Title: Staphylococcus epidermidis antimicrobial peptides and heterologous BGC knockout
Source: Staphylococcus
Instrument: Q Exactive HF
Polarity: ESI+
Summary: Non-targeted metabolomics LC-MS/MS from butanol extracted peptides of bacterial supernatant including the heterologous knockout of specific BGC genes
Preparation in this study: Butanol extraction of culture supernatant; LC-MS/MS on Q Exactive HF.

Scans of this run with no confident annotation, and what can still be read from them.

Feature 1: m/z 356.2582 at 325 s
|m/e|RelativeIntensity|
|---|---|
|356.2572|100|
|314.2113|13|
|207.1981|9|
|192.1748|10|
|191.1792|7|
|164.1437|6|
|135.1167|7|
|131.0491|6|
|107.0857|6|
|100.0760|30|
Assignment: Precursor loses C3H6 to 314.2113. By mass alone: 164.1437 C11H18N+, 135.1167 C10H15+, 131.0491 C9H7O+, 107.0857 C8H11+, 100.0760 C5H10NO+. No confident formula. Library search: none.

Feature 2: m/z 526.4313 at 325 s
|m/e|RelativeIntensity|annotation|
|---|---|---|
|327.2033|6||
|303.3287|16||
|206.1754|5|C10H24NO3+|
|177.1121|12||
|133.0860|49||
|89.0602|100||
|85.1018|10|C6H13+|
|74.0970|7||
|71.0861|26|C5H11+|
|57.0706|13|C4H9+|
Assignment: Tentatively CCCCCCCCCCCCCOCCOCCOCCOCCOCCOCCOCCO or a related isomer (C27H56O8, [M+NH4]+). Likely class: Organooxygen compounds.
Candidates for C27H56O8 [M+NH4]+, with the chance of each: 0.69 CCCCCCCCCCCCCOCCOCCOCCOCCOCCOCCOCCO; 0.04 CC(C)CCCCCCCCCCOCCOCCOCCOCCOCCOCCOCCO; 0.27 something else

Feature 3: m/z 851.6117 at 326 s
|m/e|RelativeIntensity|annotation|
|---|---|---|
|551.5034|100|C35H67O4+|
|109.1015|21|C8H13+|
|97.1015|17|C7H13+|
|95.0859|36|C7H11+|
|85.1016|16|C6H13+|
|84.0812|27|C5H10N+|
|83.0860|20|C6H11+|
|81.0703|29|C6H9+|
|71.0861|25|C5H11+|
|69.0704|18|C5H9+|
Assignment: Tentatively CCCCCCCCCCCCCCCCC(=O)OCC(COP(=O)(O)OCC(O)COC(=O)C(N)CCCCN)OC(=O)CCCCCCCCCCCCCC or a related isomer (C44H87N2O11P, [M+H]+). Likely class: Glycerophospholipids.
Candidates for C44H87N2O11P [M+H]+, with the chance of each: 0.29 CCC(C)CCCCCCCCCCCCC(=O)OCC(COP(=O)(O)OCC(O)COC(=O)C(N)CCCCN)OC(=O)CCCCCCCCCCC(C)CC; 0.17 CCCCCCCCCCCCCCCC(=O)OCC(COP(=O)(O)OCC(O)COC(=O)C(N)CCCCN)OC(=O)CCCCCCCCCCCCCCC; 0.13 CCCCCCCCCCCCCCCCC(=O)OCC(COP(=O)(O)OCC(O)COC(=O)C(N)CCCCN)OC(=O)CCCCCCCCCCCCCC; 0.41 something else

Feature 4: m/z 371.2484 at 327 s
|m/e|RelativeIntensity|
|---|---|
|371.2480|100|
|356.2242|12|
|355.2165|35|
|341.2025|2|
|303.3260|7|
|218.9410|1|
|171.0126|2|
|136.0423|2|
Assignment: Composition C26H31N2+; not identified further.

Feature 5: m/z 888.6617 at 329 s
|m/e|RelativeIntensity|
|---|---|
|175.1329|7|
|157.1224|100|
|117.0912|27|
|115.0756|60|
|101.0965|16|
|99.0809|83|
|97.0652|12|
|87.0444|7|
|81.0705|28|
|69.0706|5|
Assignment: By mass alone: 157.1224 C9H17O2+, 117.0912 C6H13O2+, 115.0756 C6H11O2+, 101.0965 C6H13O+, 99.0809 C6H11O+, 97.0652 C6H9O+, 87.0444 C4H7O2+, 81.0705 C6H9+. No confident formula. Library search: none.

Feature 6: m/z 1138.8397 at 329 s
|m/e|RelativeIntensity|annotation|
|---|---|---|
|233.1749|5|C12H25O4+|
|216.9758|8||
|175.1327|18|C9H19O3+|
|157.1221|5|C9H17O2+|
|117.0912|100|C6H13O2+|
|115.0756|21|C6H11O2+|
|101.0967|5|C6H13O+|
|99.0808|13|C6H11O+|
|87.0446|11|C4H7O2+|
Assignment: [M+NH4]+ of C57H116O20; best candidate, uncertain: CC(O)COC(C)COC(C)COC(C)COC(C)COC(C)COC(C)COC(C)COC(C)COC(C)COC(C)COC(C)COC(C)COC(C)COC(C)COC(C)COC(C)COC(C)COC(C)CO.
Candidates for C57H116O20 [M+NH4]+, with the chance of each: 0.61 CC(O)COC(C)COC(C)COC(C)COC(C)COC(C)COC(C)COC(C)COC(C)COC(C)COC(C)COC(C)COC(C)COC(C)COC(C)COC(C)COC(C)COC(C)COC(C)CO; 0.39 something else

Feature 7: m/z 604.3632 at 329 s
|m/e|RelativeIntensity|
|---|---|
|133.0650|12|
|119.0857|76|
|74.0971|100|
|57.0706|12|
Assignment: Formula candidates: C37H50NO6+ (71% of fragment height). Under C37H50NO6+: main product ions: 133.0650 C9H9O+, 119.0857 C9H11+, 74.0971 C4H12N+, 57.0706 C4H9+. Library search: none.

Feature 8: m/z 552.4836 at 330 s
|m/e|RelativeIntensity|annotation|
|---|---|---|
|74.0971|100||
|57.0706|14|C4H9+|
Assignment: Ion formula probably C30H66NO7+. The call may need more than this one scan.

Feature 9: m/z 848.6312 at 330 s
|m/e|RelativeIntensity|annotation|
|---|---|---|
|303.3323|25||
|177.1128|8|C8H17O4+|
|133.0862|17|C6H13O3+|
|117.0910|20|C6H13O2+|
|89.0601|65|C4H9O2+|
|87.0445|14|C4H7O2+|
|85.1018|12|C6H13+|
|74.0970|23||
|71.0861|22|C5H11+|
|59.0498|100|C3H7O+|
Assignment: Ion formula probably C42H90NO15+. The call may need more than this one scan.

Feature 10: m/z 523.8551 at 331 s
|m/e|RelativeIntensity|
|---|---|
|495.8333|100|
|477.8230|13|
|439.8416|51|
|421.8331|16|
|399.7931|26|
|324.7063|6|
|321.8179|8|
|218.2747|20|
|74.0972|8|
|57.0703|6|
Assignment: Reads as inorganic or metal-containing ion.

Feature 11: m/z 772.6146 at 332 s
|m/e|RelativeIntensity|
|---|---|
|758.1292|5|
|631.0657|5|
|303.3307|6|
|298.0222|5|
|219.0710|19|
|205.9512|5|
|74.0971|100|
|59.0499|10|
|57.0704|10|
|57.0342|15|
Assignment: By mass alone: 74.0971 C4H12N+, 57.0704 C4H9+. No confident formula. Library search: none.

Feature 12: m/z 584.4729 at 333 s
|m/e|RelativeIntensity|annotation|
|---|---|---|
|177.1124|8|C8H17O4+|
|133.0860|37|C6H13O3+|
|89.0602|100|C4H9O2+|
|87.0446|4|C4H7O2+|
|85.1017|24|C6H13+|
|73.0654|8|C4H9O+|
|71.0861|38|C5H11+|
|57.0705|39|C4H9+|
Assignment: Tentatively CCCCCCCCCCCCCCOCCOCCOCCOCCOCCOCCOCCOCCO or a related isomer (C30H62O9, [M+NH4]+). Likely class: Organooxygen compounds.
Candidates for C30H62O9 [M+NH4]+, with the chance of each: 0.61 CCCCCCCCCCCCCCOCCOCCOCCOCCOCCOCCOCCOCCO; 0.39 something else

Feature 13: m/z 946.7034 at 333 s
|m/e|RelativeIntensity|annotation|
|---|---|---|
|175.1331|5|C9H19O3+|
|157.1223|100|C9H17O2+|
|117.0912|28|C6H13O2+|
|115.0756|58|C6H11O2+|
|101.0965|16|C6H13O+|
|99.0808|81|C6H11O+|
|97.0652|13|C6H9O+|
|87.0446|8|C4H7O2+|
|81.0704|30|C6H9+|
|69.0705|6|C5H9+|
Assignment: Ion formula probably C48H100NO16+.
Candidates for C48H96O16 [M+NH4]+, with the chance of each: 0.10 C=CCOCC(C)OCC(C)OCC(C)OCC(C)OCC(C)OCC(C)OCC(C)OCC(C)OCC(C)OCC(C)OCC(C)OCC(C)OCC(C)OCC(C)OCC(C)O (in silico); 0.04 C=CCOC(C)COC(C)COC(C)COC(C)COC(C)COC(C)COC(C)COC(C)COC(C)COC(C)COC(C)COC(C)COC(C)COC(C)COC(C)CO (in silico); 0.86 something else

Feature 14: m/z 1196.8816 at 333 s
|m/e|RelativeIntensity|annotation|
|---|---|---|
|233.1745|4|C12H25O4+|
|175.1328|20|C9H19O3+|
|117.0912|100|C6H13O2+|
|115.0755|16|C6H11O2+|
|99.0809|11|C6H11O+|
|87.0446|10|C4H7O2+|
Assignment: [M+NH4]+ of C60H122O21; best candidate, uncertain: CC(O)COC(C)COC(C)COC(C)COC(C)COC(C)COC(C)COC(C)COC(C)COC(C)COC(C)COC(C)COC(C)COC(C)COC(C)COC(C)COC(C)COC(C)COC(C)COC(C)CO.
Candidates for C60H122O21 [M+NH4]+, with the chance of each: 0.65 CC(O)COC(C)COC(C)COC(C)COC(C)COC(C)COC(C)COC(C)COC(C)COC(C)COC(C)COC(C)COC(C)COC(C)COC(C)COC(C)COC(C)COC(C)COC(C)COC(C)CO; 0.35 something else

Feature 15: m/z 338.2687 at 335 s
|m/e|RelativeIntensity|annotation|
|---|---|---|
|338.2686|100|C20H36NO3+ (precursor)|
|306.2426|45||
|264.1960|11|C16H26NO2+ loss of C4H10O|
|252.1595|14|C14H22NO3+ loss of C6H14|
|207.1742|9|C14H23O+|
|192.1747|21|C13H22N+|
|180.1383|14|C11H18NO+|
|87.0809|29|C5H11O+|
|69.0705|16|C5H9+|
|57.0706|10|C4H9+|
Assignment: Composition C20H36NO3+; not identified further.

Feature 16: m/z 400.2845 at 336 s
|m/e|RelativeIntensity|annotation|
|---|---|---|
|400.2846|100|C25H38NO3+ (precursor)|
|368.2581|34||
|326.2129|12|C21H28NO2+ loss of C4H10O|
|314.1748|12||
|220.2052|13||
|131.0491|21|C9H7O+|
|103.0543|12|C8H7+|
|87.0808|21|C5H11O+|
|83.0860|15|C6H11+|
|55.0549|10|C4H7+|
Assignment: Likely formula C25H37NO3 ([M+H]+, ion C25H38NO3+).

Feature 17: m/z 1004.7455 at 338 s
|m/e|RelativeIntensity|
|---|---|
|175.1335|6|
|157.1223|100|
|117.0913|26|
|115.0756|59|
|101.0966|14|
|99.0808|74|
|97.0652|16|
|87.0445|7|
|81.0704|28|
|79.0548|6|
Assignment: By mass alone: 157.1223 C9H17O2+, 117.0913 C6H13O2+, 115.0756 C6H11O2+, 101.0966 C6H13O+, 99.0808 C6H11O+, 97.0652 C6H9O+, 87.0445 C4H7O2+, 81.0704 C6H9+, 79.0548 C6H7+. No confident formula. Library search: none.

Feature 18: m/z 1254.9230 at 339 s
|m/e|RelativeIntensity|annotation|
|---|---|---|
|303.3176|6||
|175.1328|22|C9H19O3+|
|117.0912|100|C6H13O2+|
|115.0757|22|C6H11O2+|
|101.0964|4|C6H13O+|
|99.0808|12|C6H11O+|
|97.0650|4|C6H9O+|
|87.0446|12|C4H7O2+|
Assignment: Likely CC(O)COC(C)COC(C)COC(C)COC(C)COC(C)COC(C)COC(C)COC(C)COC(C)COC(C)COC(C)COC(C)COC(C)COC(C)COC(C)COC(C)COC(C)COC(C)COC(C)COC(C)CO (C63H128O22, [M+NH4]+).
Candidates for C63H128O22 [M+NH4]+, with the chance of each: 0.76 CC(O)COC(C)COC(C)COC(C)COC(C)COC(C)COC(C)COC(C)COC(C)COC(C)COC(C)COC(C)COC(C)COC(C)COC(C)COC(C)COC(C)COC(C)COC(C)COC(C)COC(C)CO; 0.24 something else

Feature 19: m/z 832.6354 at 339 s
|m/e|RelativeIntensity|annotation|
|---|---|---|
|145.1222|9|C8H17O2+|
|133.0861|18|C6H13O3+|
|117.0910|15|C6H13O2+|
|101.0963|22|C6H13O+|
|89.0602|100|C4H9O2+|
|85.1014|25|C6H13+|
|74.0971|28||
|73.0654|22|C4H9O+|
|71.0862|28|C5H11+|
|59.0498|9|C3H7O+|
Assignment: Ion formula probably C42H90NO14+.

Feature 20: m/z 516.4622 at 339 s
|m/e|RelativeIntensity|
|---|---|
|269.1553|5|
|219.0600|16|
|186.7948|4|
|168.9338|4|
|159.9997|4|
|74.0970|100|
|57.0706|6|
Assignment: By mass alone: 74.0970 C4H12N+. Formula candidates: C30H62NO5+ (38% of fragment height). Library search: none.

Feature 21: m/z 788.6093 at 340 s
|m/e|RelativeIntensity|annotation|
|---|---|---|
|145.1222|13|C8H17O2+|
|133.0858|14|C6H13O3+|
|117.0913|13|C6H13O2+|
|101.0965|21|C6H13O+|
|89.0602|100|C4H9O2+|
|85.1017|22|C6H13+|
|73.0654|19|C4H9O+|
|71.0862|34|C5H11+|
|57.0706|53|C4H9+|
|55.0549|11|C4H7+|
Assignment: Tentatively CCCCCCCCCCCCCCCCOCCOCCOCCOCCOCCOCCOCCOCCOCCOCCOCCOCCO or a related isomer (C40H82O13, [M+NH4]+). Likely class: Organooxygen compounds.
Candidates for C40H82O13 [M+NH4]+, with the chance of each: 0.52 CCCCCCCCCCCCCCCCOCCOCCOCCOCCOCCOCCOCCOCCOCCOCCOCCOCCO; 0.03 CCCCCCCCCCCCC(CC)COCCOCCOCCOCCOCCOCCOCCOCCOCCOCCOCCOCCO; 0.45 something else

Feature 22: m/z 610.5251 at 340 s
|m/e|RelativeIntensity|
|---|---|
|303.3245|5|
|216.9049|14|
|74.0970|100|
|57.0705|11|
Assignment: By mass alone: 74.0970 C4H12N+, 57.0705 C4H9+. No confident formula. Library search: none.

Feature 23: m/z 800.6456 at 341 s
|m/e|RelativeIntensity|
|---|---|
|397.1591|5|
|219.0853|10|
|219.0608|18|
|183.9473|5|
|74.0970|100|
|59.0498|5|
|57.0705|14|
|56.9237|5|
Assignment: By mass alone: 74.0970 C4H12N+, 59.0498 C3H7O+, 57.0705 C4H9+. No confident formula. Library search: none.

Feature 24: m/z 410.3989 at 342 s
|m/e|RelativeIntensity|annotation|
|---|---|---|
|410.3989|100|C26H52NO2+ (precursor)|
|392.3887|9|C26H50NO+ loss of H2O|
|144.1386|16|C8H18NO+|
|95.0858|6|C7H11+|
|83.0858|5|C6H11+|
|81.0703|4|C6H9+|
|69.0706|16|C5H9+|
|57.0705|8|C4H9+|
|57.0341|6|C3H5O+|
|55.0548|5|C4H7+|
Assignment: Likely formula C26H51NO2 ([M+H]+, ion C26H52NO2+).

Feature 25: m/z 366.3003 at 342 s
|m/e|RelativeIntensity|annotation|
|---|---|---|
|366.2994|100|C22H40NO3+ (precursor)|
|334.2734|28||
|292.2260|9||
|252.1593|10|C14H22NO3+|
|220.2056|16|C15H26N+|
|219.0626|11||
|87.0809|12|C5H11O+|
|83.0861|16|C6H11+|
|69.0704|9|C5H9+|
|55.0550|9|C4H7+|
Assignment: Likely formula C22H39NO3 ([M+H]+, ion C22H40NO3+).

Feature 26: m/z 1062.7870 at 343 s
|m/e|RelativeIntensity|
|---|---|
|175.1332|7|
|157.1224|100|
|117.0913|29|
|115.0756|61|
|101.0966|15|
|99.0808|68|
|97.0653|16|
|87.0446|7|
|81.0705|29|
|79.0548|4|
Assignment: By mass alone: 157.1224 C9H17O2+, 117.0913 C6H13O2+, 115.0756 C6H11O2+, 101.0966 C6H13O+, 99.0808 C6H11O+, 97.0653 C6H9O+, 87.0446 C4H7O2+, 81.0705 C6H9+. No confident formula. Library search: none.

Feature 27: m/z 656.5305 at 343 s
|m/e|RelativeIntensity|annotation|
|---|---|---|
|145.1224|14|C8H17O2+|
|133.0860|15||
|117.0912|11|C6H13O2+|
|101.0964|23|C6H13O+|
|89.0602|100||
|85.1017|26|C6H13+|
|73.0654|19|C4H9O+|
|71.0861|39|C5H11+|
|57.0706|53|C4H9+|
|55.0549|10|C4H7+|
Assignment: Likely CCCCCCCCCCCCCCCCOCCOCCOCCOCCOCCOCCOCCOCCOCCO or a close isomer (C34H70O10, [M+NH4]+). Likely class: Organooxygen compounds.
Candidates for C34H70O10 [M+NH4]+, with the chance of each: 0.70 CCCCCCCCCCCCCCCCOCCOCCOCCOCCOCCOCCOCCOCCOCCO; 0.30 something else

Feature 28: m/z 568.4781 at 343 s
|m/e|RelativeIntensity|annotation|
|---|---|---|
|145.1223|12|C8H17O2+|
|133.0860|16||
|117.0912|7|C6H13O2+|
|101.0965|18|C6H13O+|
|89.0602|100||
|85.1017|23|C6H13+|
|73.0654|14|C4H9O+|
|71.0861|36|C5H11+|
|57.0706|56|C4H9+|
|55.0549|10|C4H7+|
Assignment: Tentatively CCCCCCCCCCCCOCCOCCOCCOCCOCCOCCOCCOCCCC or a related isomer (C30H62O8, [M+NH4]+). Likely class: Organooxygen compounds.
Candidates for C30H62O8 [M+NH4]+, with the chance of each: 0.61 CCCCCCCCCCCCOCCOCCOCCOCCOCCOCCOCCOCCCC; 0.39 something else

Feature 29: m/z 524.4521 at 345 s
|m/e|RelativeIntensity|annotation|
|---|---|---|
|145.1223|12|C8H17O2+|
|133.0860|16||
|101.0964|19|C6H13O+|
|89.0602|100||
|85.1017|24|C6H13+|
|83.0860|7|C6H11+|
|73.0654|13|C4H9O+|
|71.0861|34|C5H11+|
|57.0706|53|C4H9+|
|55.0549|9|C4H7+|
Assignment: Tentatively CCCCCCCCCCCCCCCCOCCOCCOCCOCCOCCOCCO or a related isomer (C28H58O7, [M+NH4]+). Likely class: Organooxygen compounds.
Candidates for C28H58O7 [M+NH4]+, with the chance of each: 0.65 CCCCCCCCCCCCCCCCOCCOCCOCCOCCOCCOCCO; 0.35 something else

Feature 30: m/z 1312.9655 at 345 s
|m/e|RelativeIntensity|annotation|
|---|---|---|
|303.3225|6||
|233.1747|5|C12H25O4+|
|175.1328|22|C9H19O3+|
|157.1224|6|C9H17O2+|
|117.0912|100|C6H13O2+|
|115.0757|24|C6H11O2+|
|99.0809|12|C6H11O+|
|97.0655|7|C6H9O+|
Assignment: [M+NH4]+ of C66H134O23; best candidate, uncertain: CC(O)COC(C)COC(C)COC(C)COC(C)COC(C)COC(C)COC(C)COC(C)COC(C)COC(C)COC(C)COC(C)COC(C)COC(C)COC(C)COC(C)COC(C)COC(C)COC(C)COC(C)COC(C)CO.
Candidates for C66H134O23 [M+NH4]+, with the chance of each: 0.62 CC(O)COC(C)COC(C)COC(C)COC(C)COC(C)COC(C)COC(C)COC(C)COC(C)COC(C)COC(C)COC(C)COC(C)COC(C)COC(C)COC(C)COC(C)COC(C)COC(C)COC(C)COC(C)CO; 0.38 something else

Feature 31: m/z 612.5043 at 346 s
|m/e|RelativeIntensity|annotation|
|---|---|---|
|177.1121|9||
|133.0860|31||
|89.0602|100||
|85.1017|25|C6H13+|
|83.0860|5|C6H11+|
|74.0970|5||
|73.0654|8|C4H9O+|
|71.0861|37|C5H11+|
|69.0706|5|C5H9+|
|57.0706|36|C4H9+|
Assignment: Tentatively CCCCCCCCCCCCOCCOCCOCCOCCOCCOCCOCCOCCOCCCC or a related isomer (C32H66O9, [M+NH4]+). Likely class: Organooxygen compounds.
Candidates for C32H66O9 [M+NH4]+, with the chance of each: 0.66 CCCCCCCCCCCCOCCOCCOCCOCCOCCOCCOCCOCCOCCCC; 0.04 CCCCCCCCCCCCCCCCOCCOCCOCCOCCOCCOCCOCCOCCO; 0.30 something else

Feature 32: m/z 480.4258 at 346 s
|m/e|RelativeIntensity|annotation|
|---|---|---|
|145.1224|13|C8H17O2+|
|133.0861|17||
|101.0965|20|C6H13O+|
|89.0602|100||
|85.1017|22|C6H13+|
|83.0862|7|C6H11+|
|73.0654|11|C4H9O+|
|71.0862|37|C5H11+|
|57.0706|53|C4H9+|
|55.0549|9|C4H7+|
Assignment: Tentatively CCCCCCCCCCCCOCCOCCOCCOCCOCCOCCCC or a related isomer (C26H54O6, [M+NH4]+).
Candidates for C26H54O6 [M+NH4]+, with the chance of each: 0.69 CCCCCCCCCCCCOCCOCCOCCOCCOCCOCCCC; 0.31 something else

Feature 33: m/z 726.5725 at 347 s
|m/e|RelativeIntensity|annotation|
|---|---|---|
|133.0861|42||
|111.1173|10|C8H15+|
|97.1016|19|C7H13+|
|95.0860|11|C7H11+|
|89.0602|100||
|83.0861|23|C6H11+|
|81.0704|10|C6H9+|
|74.0971|18||
|69.0705|26|C5H9+|
|57.0705|13|C4H9+|
Assignment: Tentatively CCCCCCCCC=CCCCCCCCCOCCOCCOCCOCCOCCOCCOCCOCCOCCOCCO or a related isomer (C38H76O11, [M+NH4]+).
Candidates for C38H76O11 [M+NH4]+, with the chance of each: 0.62 CCCCCCCCC=CCCCCCCCCOCCOCCOCCOCCOCCOCCOCCOCCOCCOCCO; 0.38 something else

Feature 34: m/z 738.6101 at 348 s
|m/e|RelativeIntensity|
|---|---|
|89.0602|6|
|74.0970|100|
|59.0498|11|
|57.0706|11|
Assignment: By mass alone: 89.0602 C4H9O2+, 74.0970 C4H12N+. Formula candidates: C40H84NO10+ (66% of fragment height). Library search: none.
